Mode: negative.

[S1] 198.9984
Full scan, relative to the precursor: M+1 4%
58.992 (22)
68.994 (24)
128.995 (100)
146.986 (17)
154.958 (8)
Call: Candidate ion formulas, none certain: C4H8O7P-, score 0.36. Elutes at 16.0 min. Energy setting: 35.

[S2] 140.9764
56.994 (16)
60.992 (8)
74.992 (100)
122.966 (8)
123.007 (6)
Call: Candidate ion formulas, none certain: C3H6ClO2S-, score 0.10. Elutes at 19.9 min. Energy setting: 35.

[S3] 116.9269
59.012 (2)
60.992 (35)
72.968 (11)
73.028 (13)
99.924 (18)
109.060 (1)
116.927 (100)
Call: Unknown. Elutes at 15.0 min. Energy setting: 35.

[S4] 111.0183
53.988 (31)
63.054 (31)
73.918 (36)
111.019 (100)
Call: The ion is C4H3N2O2-. This scan alone may not settle the call. The spectrum may be mixed. Elutes at 20.8 min. Energy setting: 35.

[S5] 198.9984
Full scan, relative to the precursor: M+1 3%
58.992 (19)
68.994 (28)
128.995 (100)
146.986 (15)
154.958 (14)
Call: Candidate ion formulas, none certain: C4H8O7P-, score 0.30. Elutes at 19.1 min. Energy setting: 35.

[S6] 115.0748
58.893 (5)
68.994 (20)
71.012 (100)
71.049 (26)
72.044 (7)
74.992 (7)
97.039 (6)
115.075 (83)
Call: Candidate ion formulas, none certain: C6H11O2-, score 0.70. Top candidate: [M-H]- of C6H12O2. Assuming C6H11O2-: main product ions: 71.049 C4H7O-, 71.012 C3H3O2-. The spectrum may be mixed. Elutes at 20.4 min. Energy setting: 35.

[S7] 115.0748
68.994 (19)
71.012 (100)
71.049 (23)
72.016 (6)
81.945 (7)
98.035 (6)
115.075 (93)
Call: Candidate ion formulas, none certain: C6H11O2-, score 0.67. Top candidate: [M-H]- of C6H12O2. Assuming C6H11O2-: fragments: 71.049 C4H7O-, 71.012 C3H3O2-. The spectrum may be mixed. Elutes at 15.8 min. Energy setting: 35.

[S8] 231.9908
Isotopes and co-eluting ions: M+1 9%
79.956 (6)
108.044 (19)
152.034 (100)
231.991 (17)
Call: Candidate ion formulas, none certain: C7H6NO6S-, score 0.14. Losses from the precursor: SO3 to 152.034. Elutes at 11.9 min. Energy setting: 35.

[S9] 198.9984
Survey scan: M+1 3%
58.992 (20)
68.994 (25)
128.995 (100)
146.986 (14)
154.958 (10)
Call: Candidate ion formulas, none certain: C4H8O7P-, score 0.19. Elutes at 15.2 min. Energy setting: 35.

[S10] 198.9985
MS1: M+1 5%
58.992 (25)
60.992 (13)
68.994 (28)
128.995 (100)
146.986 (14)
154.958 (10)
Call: Candidate ion formulas, none certain: C4H8O7P-, score 0.37. Elutes at 17.9 min. Energy setting: 35.

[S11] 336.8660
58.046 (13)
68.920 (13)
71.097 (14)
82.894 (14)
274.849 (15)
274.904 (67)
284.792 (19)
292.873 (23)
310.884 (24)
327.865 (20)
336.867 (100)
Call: Reads as inorganic or metal-containing ion. Elutes at 18.8 min. Energy setting: 35.

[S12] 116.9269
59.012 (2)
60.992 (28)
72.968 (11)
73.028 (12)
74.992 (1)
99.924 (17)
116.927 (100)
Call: Unassigned. Elutes at 13.3 min. Energy setting: 35.

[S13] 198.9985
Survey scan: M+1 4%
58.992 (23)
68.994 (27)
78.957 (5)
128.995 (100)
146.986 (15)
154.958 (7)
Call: Candidate ion formulas, none certain: C4H8O7P-, score 0.48. Elutes at 14.3 min. Energy setting: 35.

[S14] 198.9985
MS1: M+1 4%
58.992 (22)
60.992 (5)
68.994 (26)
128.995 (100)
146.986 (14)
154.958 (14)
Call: Candidate ion formulas, none certain: C4H8O7P-, score 0.52. Top candidate: [M-H]- of C4H9O7P. Assuming C4H8O7P-: fragments: 128.995 CH6O5P-, 60.992 CHO3-. Elutes at 18.4 min. Energy setting: 35.

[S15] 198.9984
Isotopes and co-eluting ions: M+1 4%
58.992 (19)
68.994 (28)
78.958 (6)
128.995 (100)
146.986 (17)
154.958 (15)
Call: Candidate ion formulas, none certain: C4H8O7P-, score 0.41. Elutes at 19.6 min. Energy setting: 35.

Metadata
Source: Mus musculus
Acquired on: Thermo Q Exactive Orbitrap
Sample: material: maternal serum; time: embryonic day 18; genotype: Akita diabetic dam; health: diabetic pregnancy (hyperglycemic); treatment: 13C-glucose infusion of dam for 3 hours; chromatography: HILIC; SeQuant ZIC-HILIC (150 x 2.1mm,5um)
Study: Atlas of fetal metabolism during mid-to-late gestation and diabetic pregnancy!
